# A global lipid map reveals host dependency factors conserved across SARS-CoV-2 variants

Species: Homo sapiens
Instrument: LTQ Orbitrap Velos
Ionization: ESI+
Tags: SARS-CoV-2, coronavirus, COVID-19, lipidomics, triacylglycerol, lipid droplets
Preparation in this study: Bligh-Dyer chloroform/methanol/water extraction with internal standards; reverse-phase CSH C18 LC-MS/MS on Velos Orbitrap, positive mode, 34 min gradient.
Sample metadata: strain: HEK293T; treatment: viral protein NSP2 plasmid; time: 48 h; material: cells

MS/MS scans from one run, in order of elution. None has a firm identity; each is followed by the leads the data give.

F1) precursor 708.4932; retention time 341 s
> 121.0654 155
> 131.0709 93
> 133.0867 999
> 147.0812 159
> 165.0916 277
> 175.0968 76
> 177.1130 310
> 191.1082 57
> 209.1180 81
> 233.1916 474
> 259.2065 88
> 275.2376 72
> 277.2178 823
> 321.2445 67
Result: Likely formula C36H66O12 ([M+NH4]+, ion C36H70NO12+).
Chance of each structure for C36H66O12 [M+NH4]+: Octoxynol-11, CC(C)(C)CC(C)(C)c1ccc(OCCOCCOCCOCCOCCOCCOCCOCCOCCOCCOCCO)cc1, p=0.44; CCCCCCCCc1ccc(OCCOCCOCCOCCOCCOCCOCCOCCOCCOCCOCCO)cc1, p=0.20; something else, p=0.36

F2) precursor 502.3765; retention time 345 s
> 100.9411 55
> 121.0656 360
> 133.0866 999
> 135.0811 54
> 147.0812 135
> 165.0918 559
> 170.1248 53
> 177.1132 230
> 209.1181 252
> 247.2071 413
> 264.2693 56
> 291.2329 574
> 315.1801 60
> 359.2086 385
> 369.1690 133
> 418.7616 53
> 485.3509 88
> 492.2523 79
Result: [M+NH4]+ of C27H48O7; a weak lead is CCCCCCCCCc1ccc(OCCOCCOCCOCCOCCOCCO)cc1 or something close to it. Likely class: Benzene and substituted derivatives.
Chance of each structure for C27H48O7 [M+NH4]+: CCCCCCCCCc1ccc(OCCOCCOCCOCCOCCOCCO)cc1, p=0.37; CCCCCCC(C)(C)c1ccc(OCCOCCOCCOCCOCCOCCO)cc1, p=0.29; CCC(C)CCC(CC)c1ccc(OCCOCCOCCOCCOCCOCCO)cc1, p=0.04; something else, p=0.30

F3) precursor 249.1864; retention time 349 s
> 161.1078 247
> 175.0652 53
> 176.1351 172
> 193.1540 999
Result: Ion formula C16H25O2+; adduct and structure open. A better scan would help confirm this. Some main peaks are unassigned, so the spectrum may be mixed.

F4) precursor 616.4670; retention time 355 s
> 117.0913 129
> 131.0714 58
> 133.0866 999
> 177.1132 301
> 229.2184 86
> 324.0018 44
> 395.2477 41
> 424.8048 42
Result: [M+NH4]+ of C30H62O11; a weak lead is CCCCCCCCCCOCCOCCOCCOCCOCCOCCOCCOCCOCCOCCO or something close to it. Likely class: Organooxygen compounds.
Chance of each structure for C30H62O11 [M+NH4]+: CCCCCCCCCCOCCOCCOCCOCCOCCOCCOCCOCCOCCOCCO, p=0.57; something else, p=0.43

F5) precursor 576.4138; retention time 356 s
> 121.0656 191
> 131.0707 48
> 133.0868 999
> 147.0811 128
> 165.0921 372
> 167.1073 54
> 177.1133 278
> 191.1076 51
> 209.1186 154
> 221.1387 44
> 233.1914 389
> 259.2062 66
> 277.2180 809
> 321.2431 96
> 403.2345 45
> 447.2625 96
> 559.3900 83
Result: Tentatively Anapoe-X-114, CC(C)(C)CC(C)(C)c1ccc(OCCOCCOCCOCCOCCOCCOCCOCCO)cc1 (C30H54O9, [M+NH4]+). Likely class: Benzene and substituted derivatives.
Chance of each structure for C30H54O9 [M+NH4]+: Anapoe-X-114, CC(C)(C)CC(C)(C)c1ccc(OCCOCCOCCOCCOCCOCCOCCOCCO)cc1, p=0.61; something else, p=0.39

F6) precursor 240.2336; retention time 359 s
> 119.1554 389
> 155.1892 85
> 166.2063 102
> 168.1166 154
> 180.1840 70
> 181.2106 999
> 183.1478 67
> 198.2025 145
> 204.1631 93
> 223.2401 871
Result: Best ion formula, uncertain: C15H30NO+. A better scan would help confirm this. Some main peaks are unassigned, so the spectrum may be mixed.

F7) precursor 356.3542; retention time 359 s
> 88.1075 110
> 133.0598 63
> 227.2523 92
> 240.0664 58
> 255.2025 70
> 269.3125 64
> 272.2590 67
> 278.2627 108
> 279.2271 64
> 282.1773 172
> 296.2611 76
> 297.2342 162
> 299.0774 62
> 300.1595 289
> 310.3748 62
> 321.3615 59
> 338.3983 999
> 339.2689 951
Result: Best ion formula, uncertain: C22H46NO2+. Some main peaks are unassigned, so the spectrum may be mixed.

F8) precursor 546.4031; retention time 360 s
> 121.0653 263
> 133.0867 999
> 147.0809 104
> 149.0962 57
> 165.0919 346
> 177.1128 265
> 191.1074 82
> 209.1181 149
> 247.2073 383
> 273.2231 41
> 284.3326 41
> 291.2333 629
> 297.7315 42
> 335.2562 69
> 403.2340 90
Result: [M+NH4]+ of C29H52O8; a weak lead is CCCCCCCCCc1ccc(OCCOCCOCCOCCOCCOCCOCCO)cc1 or something close to it.
Chance of each structure for C29H52O8 [M+NH4]+: CCCCCCCCCc1ccc(OCCOCCOCCOCCOCCOCCOCCO)cc1, p=0.21; CCCCCCC(C)(C)c1ccc(OCCOCCOCCOCCOCCOCCOCCO)cc1, p=0.17; something else, p=0.62

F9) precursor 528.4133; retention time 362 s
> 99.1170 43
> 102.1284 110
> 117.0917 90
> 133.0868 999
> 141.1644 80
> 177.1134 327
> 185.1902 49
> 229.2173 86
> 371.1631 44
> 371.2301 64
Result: [M+NH4]+ of C26H54O9; a weak lead is CCCCCCCCCCOCCOCCOCCOCCOCCOCCOCCOCCO or something close to it. Likely class: Organooxygen compounds.
Chance of each structure for C26H54O9 [M+NH4]+: CCCCCCCCCCOCCOCCOCCOCCOCCOCCOCCOCCO, p=0.53; CC(C)CCCCCCCOCCOCCOCCOCCOCCOCCOCCOCCO, p=0.04; something else, p=0.43

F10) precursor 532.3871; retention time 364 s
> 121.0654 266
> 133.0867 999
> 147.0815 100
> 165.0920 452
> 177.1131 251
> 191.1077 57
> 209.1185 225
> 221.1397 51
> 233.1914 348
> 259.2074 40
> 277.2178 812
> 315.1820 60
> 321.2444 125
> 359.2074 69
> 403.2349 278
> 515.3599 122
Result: Losses from the precursor: NH3 to 515.3599. [M+NH4]+ of C28H50O8, probably CC(C)(C)CC(C)(C)c1ccc(OCCOCCOCCOCCOCCOCCOCCO)cc1. Likely class: Benzene and substituted derivatives.
Chance of each structure for C28H50O8 [M+NH4]+: CC(C)(C)CC(C)(C)c1ccc(OCCOCCOCCOCCOCCOCCOCCO)cc1, p=0.74; something else, p=0.26

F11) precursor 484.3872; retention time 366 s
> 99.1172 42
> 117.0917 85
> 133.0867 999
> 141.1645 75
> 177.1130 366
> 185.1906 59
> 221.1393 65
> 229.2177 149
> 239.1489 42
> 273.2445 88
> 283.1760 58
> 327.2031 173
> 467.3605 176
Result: Losses from the precursor: NH3 to 467.3605. [M+NH4]+ of C24H50O8; a weak lead is CCCCCCCCCCOCCOCCOCCOCCOCCOCCOCCO or something close to it. Likely class: Organooxygen compounds.
Chance of each structure for C24H50O8 [M+NH4]+: CCCCCCCCCCOCCOCCOCCOCCOCCOCCOCCO, p=0.56; CC(C)CCCCCCCOCCOCCOCCOCCOCCOCCOCCO, p=0.04; something else, p=0.40

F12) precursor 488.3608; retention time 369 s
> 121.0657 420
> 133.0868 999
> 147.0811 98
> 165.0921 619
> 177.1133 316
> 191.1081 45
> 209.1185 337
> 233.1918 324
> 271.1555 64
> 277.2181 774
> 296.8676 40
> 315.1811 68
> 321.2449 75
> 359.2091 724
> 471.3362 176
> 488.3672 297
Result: [M+NH4]+ of C26H46O7, probably CC(C)(C)CC(C)(C)c1ccc(OCCOCCOCCOCCOCCOCCO)cc1. Likely class: Benzene and substituted derivatives.
Chance of each structure for C26H46O7 [M+NH4]+: CC(C)(C)CC(C)(C)c1ccc(OCCOCCOCCOCCOCCOCCO)cc1, p=0.73; something else, p=0.27

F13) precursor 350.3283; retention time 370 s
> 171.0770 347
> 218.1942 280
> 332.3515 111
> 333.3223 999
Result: Best ion formula, uncertain: C19H44NO4+. This ion alone may not settle the call.

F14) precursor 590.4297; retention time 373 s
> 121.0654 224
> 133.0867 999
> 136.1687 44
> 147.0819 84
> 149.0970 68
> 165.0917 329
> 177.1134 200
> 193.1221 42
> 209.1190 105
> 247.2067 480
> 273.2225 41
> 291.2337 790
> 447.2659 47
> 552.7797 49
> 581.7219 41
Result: [M+NH4]+ of C31H56O9; a weak lead is CCCCCCCCCc1ccc(OCCOCCOCCOCCOCCOCCOCCOCCO)cc1 or something close to it.
Chance of each structure for C31H56O9 [M+NH4]+: CCCCCCCCCc1ccc(OCCOCCOCCOCCOCCOCCOCCOCCO)cc1, p=0.29; CCC(C)CCC(CC)c1ccc(OCCOCCOCCOCCOCCOCCOCCOCCO)cc1, p=0.04; CCCCCCC(C)(C)c1ccc(OCCOCCOCCOCCOCCOCCOCCOCCO)cc1, p=0.04; CCCCC(CCCC)c1ccc(OCCOCCOCCOCCOCCOCCOCCOCCO)cc1, p=0.03; something else, p=0.60

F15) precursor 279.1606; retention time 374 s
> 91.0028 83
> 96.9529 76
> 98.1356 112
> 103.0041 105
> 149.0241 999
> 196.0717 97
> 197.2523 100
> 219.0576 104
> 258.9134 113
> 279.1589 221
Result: Likely formula C16H22O4 ([M+H]+, ion C16H23O4+). Likely class: Benzene and substituted derivatives.
Chance of each structure for C16H22O4 [M+H]+: Octyl hydrogen phthalate, CCCCCCCCOC(=O)c1ccccc1C(=O)O, p=0.21; Diisobutyl phthalate, CC(C)COC(=O)c1ccccc1C(=O)OCC(C)C, p=0.06; Dibutyl phthalate, CCCCOC(=O)c1ccccc1C(=O)OCCCC, p=0.05; something else, p=0.68

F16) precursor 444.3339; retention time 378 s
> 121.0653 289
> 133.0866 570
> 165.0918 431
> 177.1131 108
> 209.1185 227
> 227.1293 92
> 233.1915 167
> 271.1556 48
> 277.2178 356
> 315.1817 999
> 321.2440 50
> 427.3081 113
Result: Losses from the precursor: NH3 to 427.3081. [M+NH4]+ of C24H42O6, probably CC(C)(C)CC(C)(C)c1ccc(OCCOCCOCCOCCOCCO)cc1. Likely class: Benzene and substituted derivatives.
Chance of each structure for C24H42O6 [M+NH4]+: CC(C)(C)CC(C)(C)c1ccc(OCCOCCOCCOCCOCCO)cc1, p=0.71; CCCCCC(C)(C)c1ccc(OCCOCCOCCOCCOCCO)cc1, p=0.04; something else, p=0.25

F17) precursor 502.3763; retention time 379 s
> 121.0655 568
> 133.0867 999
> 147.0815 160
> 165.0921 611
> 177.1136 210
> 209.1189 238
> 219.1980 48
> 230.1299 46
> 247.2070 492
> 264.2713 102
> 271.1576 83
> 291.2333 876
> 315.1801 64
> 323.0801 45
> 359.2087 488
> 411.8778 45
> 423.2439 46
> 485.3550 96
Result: [M+NH4]+ of C27H48O7; a weak lead is CCCCCCCCCc1ccc(OCCOCCOCCOCCOCCOCCO)cc1 or something close to it. Likely class: Benzene and substituted derivatives.
Chance of each structure for C27H48O7 [M+NH4]+: CCCCCCCCCc1ccc(OCCOCCOCCOCCOCCOCCO)cc1, p=0.37; CCCCCCC(C)(C)c1ccc(OCCOCCOCCOCCOCCOCCO)cc1, p=0.29; CCC(C)CCC(CC)c1ccc(OCCOCCOCCOCCOCCOCCO)cc1, p=0.04; something else, p=0.30

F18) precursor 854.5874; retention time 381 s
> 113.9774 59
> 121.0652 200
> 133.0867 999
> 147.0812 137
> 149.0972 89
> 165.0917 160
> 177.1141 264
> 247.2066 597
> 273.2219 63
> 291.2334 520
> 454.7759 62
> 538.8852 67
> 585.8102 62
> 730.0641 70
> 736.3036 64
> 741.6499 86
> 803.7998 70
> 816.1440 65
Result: [M+NH4]+ of C43H80O15; a weak lead is CCCCCCCCCc1ccc(OCCOCCOCCOCCOCCOCCOCCOCCOCCOCCOCCOCCOCCOCCO)cc1 or something close to it.
Chance of each structure for C43H80O15 [M+NH4]+: CCCCCCCCCc1ccc(OCCOCCOCCOCCOCCOCCOCCOCCOCCOCCOCCOCCOCCOCCO)cc1, p=0.22; CCC(C)CCC(CC)c1ccc(OCCOCCOCCOCCOCCOCCOCCOCCOCCOCCOCCOCCOCCOCCO)cc1, p=0.04; CCCCCCC(C)(C)c1ccc(OCCOCCOCCOCCOCCOCCOCCOCCOCCOCCOCCOCCOCCOCCO)cc1, p=0.03; something else, p=0.71

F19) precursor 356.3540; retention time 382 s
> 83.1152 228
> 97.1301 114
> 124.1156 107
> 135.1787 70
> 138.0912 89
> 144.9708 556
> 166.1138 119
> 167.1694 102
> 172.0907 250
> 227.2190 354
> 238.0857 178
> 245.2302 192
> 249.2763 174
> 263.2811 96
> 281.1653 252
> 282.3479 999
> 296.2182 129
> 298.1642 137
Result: Best ion formula, uncertain: C22H46NO2+. Some main peaks are unassigned, so the spectrum may be mixed.

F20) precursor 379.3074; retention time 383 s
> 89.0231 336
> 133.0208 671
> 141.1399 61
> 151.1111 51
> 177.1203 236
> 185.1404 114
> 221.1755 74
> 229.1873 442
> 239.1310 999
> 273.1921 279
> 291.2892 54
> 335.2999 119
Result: Ion formula C20H43O6+; adduct and structure open. A better scan would help confirm this. Some main peaks are unassigned, so the spectrum may be mixed.

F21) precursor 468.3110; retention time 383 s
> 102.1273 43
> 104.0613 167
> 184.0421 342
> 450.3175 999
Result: Best ion formula, uncertain: C22H47NO7P+. Some main peaks are unassigned, so the spectrum may be mixed.

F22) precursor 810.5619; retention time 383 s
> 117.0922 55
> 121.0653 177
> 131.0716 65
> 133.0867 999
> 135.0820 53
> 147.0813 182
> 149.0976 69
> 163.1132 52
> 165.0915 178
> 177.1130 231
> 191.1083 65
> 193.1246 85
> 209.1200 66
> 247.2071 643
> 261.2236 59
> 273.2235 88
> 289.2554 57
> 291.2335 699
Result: [M+NH4]+ of C41H76O14; a weak lead is CCCCCCCCCc1ccc(OCCOCCOCCOCCOCCOCCOCCOCCOCCOCCOCCOCCOCCO)cc1 or something close to it. Likely class: Phenol ethers.
Chance of each structure for C41H76O14 [M+NH4]+: CCCCCCCCCc1ccc(OCCOCCOCCOCCOCCOCCOCCOCCOCCOCCOCCOCCOCCO)cc1, p=0.38; CCC(C)CCC(CC)c1ccc(OCCOCCOCCOCCOCCOCCOCCOCCOCCOCCOCCOCCOCCO)cc1, p=0.06; CCCCCCC(C)(C)c1ccc(OCCOCCOCCOCCOCCOCCOCCOCCOCCOCCOCCOCCOCCO)cc1, p=0.05; CCCCCC(C)(CC)c1ccc(OCCOCCOCCOCCOCCOCCOCCOCCOCCOCCOCCOCCOCCO)cc1, p=0.04; something else, p=0.47

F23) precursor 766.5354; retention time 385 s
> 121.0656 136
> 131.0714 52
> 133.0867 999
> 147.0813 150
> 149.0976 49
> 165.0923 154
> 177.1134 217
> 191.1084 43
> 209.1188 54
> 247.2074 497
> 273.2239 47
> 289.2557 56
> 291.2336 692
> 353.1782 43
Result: [M+NH4]+ of C39H72O13; a weak lead is CCCCCCCCCc1ccc(OCCOCCOCCOCCOCCOCCOCCOCCOCCOCCOCCOCCO)cc1 or something close to it. Likely class: Phenol ethers.
Chance of each structure for C39H72O13 [M+NH4]+: CCCCCCCCCc1ccc(OCCOCCOCCOCCOCCOCCOCCOCCOCCOCCOCCOCCO)cc1, p=0.36; CCC(C)CCC(CC)c1ccc(OCCOCCOCCOCCOCCOCCOCCOCCOCCOCCOCCOCCO)cc1, p=0.04; CCCCCCC(C)(C)c1ccc(OCCOCCOCCOCCOCCOCCOCCOCCOCCOCCOCCOCCO)cc1, p=0.03; something else, p=0.57

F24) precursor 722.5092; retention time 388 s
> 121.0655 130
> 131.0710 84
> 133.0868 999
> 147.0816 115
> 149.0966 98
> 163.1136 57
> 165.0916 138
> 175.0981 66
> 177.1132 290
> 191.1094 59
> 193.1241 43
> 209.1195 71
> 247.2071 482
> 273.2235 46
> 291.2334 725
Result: [M+NH4]+ of C37H68O12; a weak lead is CCCCCCCCCc1ccc(OCCOCCOCCOCCOCCOCCOCCOCCOCCOCCOCCO)cc1 or something close to it. Likely class: Phenol ethers.
Chance of each structure for C37H68O12 [M+NH4]+: CCCCCCCCCc1ccc(OCCOCCOCCOCCOCCOCCOCCOCCOCCOCCOCCO)cc1, p=0.39; CCCCCCC(C)(C)c1ccc(OCCOCCOCCOCCOCCOCCOCCOCCOCCOCCOCCO)cc1, p=0.05; CCC(C)CCC(CC)c1ccc(OCCOCCOCCOCCOCCOCCOCCOCCOCCOCCOCCO)cc1, p=0.05; CCCCCC(C)(CC)c1ccc(OCCOCCOCCOCCOCCOCCOCCOCCOCCOCCOCCO)cc1, p=0.04; something else, p=0.47

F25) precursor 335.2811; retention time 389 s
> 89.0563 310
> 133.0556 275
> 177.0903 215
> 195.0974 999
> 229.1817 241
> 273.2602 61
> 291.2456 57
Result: Ion formula C18H39O5+; adduct and structure open. A better scan would help confirm this. Some main peaks are unassigned, so the spectrum may be mixed.
